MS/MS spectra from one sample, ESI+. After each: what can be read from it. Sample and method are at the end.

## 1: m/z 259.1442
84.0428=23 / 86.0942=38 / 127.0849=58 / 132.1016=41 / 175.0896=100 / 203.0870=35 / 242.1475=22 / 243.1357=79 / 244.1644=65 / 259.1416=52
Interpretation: No formula scored well. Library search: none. RT 97 s.

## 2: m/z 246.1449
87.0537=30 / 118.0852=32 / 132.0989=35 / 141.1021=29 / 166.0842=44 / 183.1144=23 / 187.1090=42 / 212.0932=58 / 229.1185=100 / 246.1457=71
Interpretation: Neutral losses: NH3 to 229.1185. Fragments with one fitting formula: 141.1021 C7H13N2O+, 118.0852 C5H12NO2+. No formula scored well. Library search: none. RT 80 s.

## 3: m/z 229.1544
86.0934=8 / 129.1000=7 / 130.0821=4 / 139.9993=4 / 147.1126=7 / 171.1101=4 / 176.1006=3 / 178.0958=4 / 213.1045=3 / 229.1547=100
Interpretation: Best ion formula, uncertain: C11H21N2O3+. This scan alone may not settle the call. RT 98 s.

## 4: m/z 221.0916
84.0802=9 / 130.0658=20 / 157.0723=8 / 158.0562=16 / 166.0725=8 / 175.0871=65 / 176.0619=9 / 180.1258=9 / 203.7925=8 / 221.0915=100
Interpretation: Best ion formula, uncertain: C11H13N2O3+. This scan alone may not settle the call. RT 90 s.

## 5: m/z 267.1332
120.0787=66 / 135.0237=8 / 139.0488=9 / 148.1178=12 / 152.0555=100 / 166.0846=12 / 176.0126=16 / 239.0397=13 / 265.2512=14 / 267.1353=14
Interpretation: Best ion formula, uncertain: C13H19N2O4+. This scan alone may not settle the call. Much of the strong signal is not assigned to this ion. RT 73 s.

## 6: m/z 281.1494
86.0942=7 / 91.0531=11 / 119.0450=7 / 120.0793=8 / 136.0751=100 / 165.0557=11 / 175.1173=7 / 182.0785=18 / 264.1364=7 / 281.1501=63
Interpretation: Tentatively Tyrosyl-Valine, CC(C)C(NC(=O)C(N)Cc1ccc(O)cc1)C(=O)O or a related isomer (C14H20N2O4, [M+H]+). This scan alone may not settle the call. RT 103 s.
Ranked candidates for C14H20N2O4 [M+H]+: Tyrosyl-Valine, CC(C)C(NC(=O)C(N)Cc1ccc(O)cc1)C(=O)O 38%; CCCC(NC(=O)C(N)Cc1ccc(O)cc1)C(=O)O (in silico) 3%; none of these 59%
Annotated peaks: 91.0531 = C7H7+; 119.0450 = C3H7N2O3+; 136.0751 = C8H10NO+; 281.1501 = precursor

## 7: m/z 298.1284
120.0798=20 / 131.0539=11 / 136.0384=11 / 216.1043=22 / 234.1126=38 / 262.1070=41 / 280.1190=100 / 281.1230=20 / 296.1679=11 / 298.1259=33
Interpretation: Best ion formula, uncertain: C14H20NO6+. RT 93 s.

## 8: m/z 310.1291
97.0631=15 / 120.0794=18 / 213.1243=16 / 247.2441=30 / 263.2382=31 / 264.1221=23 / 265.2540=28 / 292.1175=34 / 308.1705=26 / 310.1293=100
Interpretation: Best ion formula, uncertain: C15H20NO6+. This scan alone may not settle the call. RT 98 s.

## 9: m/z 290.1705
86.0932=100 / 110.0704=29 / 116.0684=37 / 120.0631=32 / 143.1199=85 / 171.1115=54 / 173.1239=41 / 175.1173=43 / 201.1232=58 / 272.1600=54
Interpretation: Best ion formula, uncertain: C12H24N3O5+. Much of the strong signal is not assigned to this ion. RT 100 s.

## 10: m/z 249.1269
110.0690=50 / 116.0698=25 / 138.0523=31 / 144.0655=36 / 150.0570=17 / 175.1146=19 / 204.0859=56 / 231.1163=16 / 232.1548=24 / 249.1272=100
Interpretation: Best ion formula, uncertain: C10H21N2O3S+. This scan alone may not settle the call. RT 92 s.

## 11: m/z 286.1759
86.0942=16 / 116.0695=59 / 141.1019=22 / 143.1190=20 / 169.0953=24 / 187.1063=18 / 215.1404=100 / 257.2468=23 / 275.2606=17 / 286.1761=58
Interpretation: Likely formula C13H23N3O4 ([M+H]+, ion C13H24N3O4+). This scan alone may not settle the call. RT 102 s.
Ranked candidates for C13H23N3O4 [M+H]+: CC(C)CC(N)C(=O)NCC(=O)N1CCCC1C(=O)O 12%; Ile-Gly-Pro, CCC(C)C(N)C(=O)NCC(=O)N1CCCC1C(=O)O 12%; Gly-Leu-Pro, CC(C)CC(NC(=O)CN)C(=O)N1CCCC1C(=O)O 9%; Ala-Val-Pro, CC(N)C(=O)NC(C(=O)N1CCCC1C(=O)O)C(C)C 5%; Val-Ala-Pro, CC(NC(=O)C(N)C(C)C)C(=O)N1CCCC1C(=O)O 4%; none of these 58%
Annotated peaks: 116.0695 = C5H10NO2+; 141.1019 = C7H13N2O+; 187.1063 = C8H15N2O3+ (C5H9NO lost); 215.1404 = C13H17N3+•; 286.1761 = precursor

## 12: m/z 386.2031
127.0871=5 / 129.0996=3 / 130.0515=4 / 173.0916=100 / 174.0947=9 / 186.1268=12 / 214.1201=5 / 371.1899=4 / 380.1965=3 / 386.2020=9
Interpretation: Likely formula C16H27N5O6 ([M+H]+, ion C16H28N5O6+). RT 101 s.
Ranked candidates for C16H27N5O6 [M+H]+: CC(C)C(NC(=O)C(N)CC(N)=O)C(=O)N1CCCC1C(=O)NCC(=O)O (in silico) 8%; CC(C)C(NC(=O)C(N)CC(N)=O)C(=O)NCC(=O)N1CCCC1C(=O)O (in silico) 5%; CC(C)C(N)C(=O)NC(CC(N)=O)C(=O)N1CCCC1C(=O)NCC(=O)O (in silico) 3%; none of these 84%
Annotated peaks: 127.0871 = C6H11N2O+; 173.0916 = C7H13N2O3+; 186.1268 = C13H16N+; 386.2020 = precursor

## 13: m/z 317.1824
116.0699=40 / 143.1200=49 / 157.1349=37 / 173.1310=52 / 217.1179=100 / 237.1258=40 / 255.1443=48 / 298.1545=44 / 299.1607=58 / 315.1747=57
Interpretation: Best ion formula, uncertain: C13H25N4O5+. This scan alone may not settle the call. RT 80 s.

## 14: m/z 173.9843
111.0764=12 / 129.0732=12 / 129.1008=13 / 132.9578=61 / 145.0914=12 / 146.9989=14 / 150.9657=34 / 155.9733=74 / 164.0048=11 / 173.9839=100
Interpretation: Neutral losses: H2O to 155.9733. No formula scored well. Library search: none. RT 83 s.

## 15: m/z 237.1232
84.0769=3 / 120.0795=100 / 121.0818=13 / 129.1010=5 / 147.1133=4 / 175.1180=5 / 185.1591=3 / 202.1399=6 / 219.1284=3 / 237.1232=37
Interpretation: Likely formula C12H16N2O3 ([M+H]+, ion C12H17N2O3+). Likely class: Carboxylic acids and derivatives. This scan alone may not settle the call. RT 103 s.
Annotated peaks: 120.0795 = C8H10N+; 129.1010 = C6H13N2O+; 237.1232 = precursor

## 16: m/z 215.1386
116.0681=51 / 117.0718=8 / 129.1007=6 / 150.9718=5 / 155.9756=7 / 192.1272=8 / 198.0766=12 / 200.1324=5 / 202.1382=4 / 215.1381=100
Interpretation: Best ion formula, uncertain: C10H19N2O3+. This scan alone may not settle the call. RT 92 s.

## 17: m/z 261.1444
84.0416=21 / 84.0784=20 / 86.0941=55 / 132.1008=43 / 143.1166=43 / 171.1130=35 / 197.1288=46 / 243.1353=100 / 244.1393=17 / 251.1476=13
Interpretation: Ion formula C11H21N2O5+; adduct and structure open. This scan alone may not settle the call. RT 101 s.

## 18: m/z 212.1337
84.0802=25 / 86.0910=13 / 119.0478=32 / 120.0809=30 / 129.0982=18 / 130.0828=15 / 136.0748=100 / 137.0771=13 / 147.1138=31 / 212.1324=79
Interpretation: No formula scored well. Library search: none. RT 102 s.

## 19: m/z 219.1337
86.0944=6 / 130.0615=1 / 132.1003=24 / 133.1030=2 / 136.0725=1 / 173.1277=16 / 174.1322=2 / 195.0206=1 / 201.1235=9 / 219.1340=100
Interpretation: Ion formula C9H19N2O4+; adduct and structure open. This scan alone may not settle the call. RT 77 s.

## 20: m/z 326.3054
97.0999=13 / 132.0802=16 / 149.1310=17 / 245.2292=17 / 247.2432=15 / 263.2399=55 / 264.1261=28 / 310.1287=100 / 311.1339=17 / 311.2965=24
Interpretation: Best ion formula, uncertain: C20H40NO2+. This scan alone may not settle the call. Much of the strong signal is not assigned to this ion. RT 82 s.

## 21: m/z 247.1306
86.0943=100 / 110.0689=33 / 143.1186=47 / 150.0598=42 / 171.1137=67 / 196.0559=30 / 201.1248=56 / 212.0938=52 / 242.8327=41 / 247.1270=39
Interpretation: Neutral losses: H2O + NH3 to 212.0938, CH2O2 to 201.1248. No formula scored well. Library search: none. RT 90 s.

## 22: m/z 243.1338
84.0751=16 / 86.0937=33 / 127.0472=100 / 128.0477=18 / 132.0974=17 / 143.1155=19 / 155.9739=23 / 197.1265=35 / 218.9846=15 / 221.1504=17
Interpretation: Best ion formula, uncertain: C11H19N2O4+. Much of the strong signal is not assigned to this ion. RT 91 s.

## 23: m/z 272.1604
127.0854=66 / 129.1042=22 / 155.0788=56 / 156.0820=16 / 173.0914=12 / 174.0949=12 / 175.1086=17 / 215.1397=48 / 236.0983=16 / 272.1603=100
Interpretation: Best ion formula, uncertain: C12H22N3O4+. This scan alone may not settle the call. RT 92 s.

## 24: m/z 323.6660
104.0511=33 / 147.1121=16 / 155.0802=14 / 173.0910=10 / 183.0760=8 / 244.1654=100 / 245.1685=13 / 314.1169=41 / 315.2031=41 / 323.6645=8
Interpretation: No formula scored well. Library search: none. RT 105 s.

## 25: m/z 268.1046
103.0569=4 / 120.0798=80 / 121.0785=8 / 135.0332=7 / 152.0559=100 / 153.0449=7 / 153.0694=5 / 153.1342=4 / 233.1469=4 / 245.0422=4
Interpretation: Likely formula C10H13N5O4 ([M+H]+, ion C10H14N5O4+). This scan alone may not settle the call. RT 84 s.
Ranked candidates for C10H13N5O4 [M+H]+: 2'-Deoxyguanosine, N=c1nc(O)c2ncn(C3CC(O)C(CO)O3)c2[nH]1 16%; Oxetanocin G, N=c1nc(O)c2ncn(C3OC(CO)C3CO)c2[nH]1 6%; Nc1nc(=O)c2ncn(C3OC(CO)CC3O)c2[nH]1 4%; none of these 74%
Annotated peaks: 120.0798 = C8H10N+; 152.0559 = C5H6N5O+

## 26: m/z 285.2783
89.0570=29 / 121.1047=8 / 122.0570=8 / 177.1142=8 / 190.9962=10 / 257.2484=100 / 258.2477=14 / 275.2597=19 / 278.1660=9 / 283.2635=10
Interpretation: Best ion formula, uncertain: C18H37O2+. RT 76 s.

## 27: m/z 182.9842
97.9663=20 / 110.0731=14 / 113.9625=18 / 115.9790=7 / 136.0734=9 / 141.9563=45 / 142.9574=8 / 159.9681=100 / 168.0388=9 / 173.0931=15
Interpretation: Reads as inorganic or metal-containing ion. RT 91 s.

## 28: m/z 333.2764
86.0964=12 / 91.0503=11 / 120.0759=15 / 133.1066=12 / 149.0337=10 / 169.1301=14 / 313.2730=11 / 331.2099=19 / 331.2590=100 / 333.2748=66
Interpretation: Fragments with one fitting formula: 86.0964 C5H12N+. No formula scored well. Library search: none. RT 81 s.

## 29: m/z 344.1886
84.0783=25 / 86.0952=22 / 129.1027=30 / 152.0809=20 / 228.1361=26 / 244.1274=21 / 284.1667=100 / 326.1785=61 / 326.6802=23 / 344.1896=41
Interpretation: Neutral losses: C2H4O2 to 284.1667. No formula scored well. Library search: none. RT 95 s.

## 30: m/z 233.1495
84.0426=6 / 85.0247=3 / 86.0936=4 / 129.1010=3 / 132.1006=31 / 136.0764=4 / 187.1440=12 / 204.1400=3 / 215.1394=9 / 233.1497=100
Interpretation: Likely formula C10H20N2O4 ([M+H]+, ion C10H21N2O4+). Likely class: Carboxylic acids and derivatives. RT 97 s.
Ranked candidates for C10H20N2O4 [M+H]+: Threonylleucine, CC(C)CC(NC(=O)C(N)C(C)O)C(=O)O 14%; 2-[(3-amino-2-hydroxybutanoyl)amino]-4-methylpentanoic acid, CC(C)CC(NC(=O)C(O)C(C)N)C(=O)O 13%; none of these 73%
Annotated peaks: 129.1010 = C6H13N2O+; 132.1006 = C6H14NO2+; 187.1440 = C9H19N2O2+ (CH2O2 lost); 233.1497 = precursor

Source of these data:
Sample origin: Mus musculus
Mass spectrometer: maXis
Preparation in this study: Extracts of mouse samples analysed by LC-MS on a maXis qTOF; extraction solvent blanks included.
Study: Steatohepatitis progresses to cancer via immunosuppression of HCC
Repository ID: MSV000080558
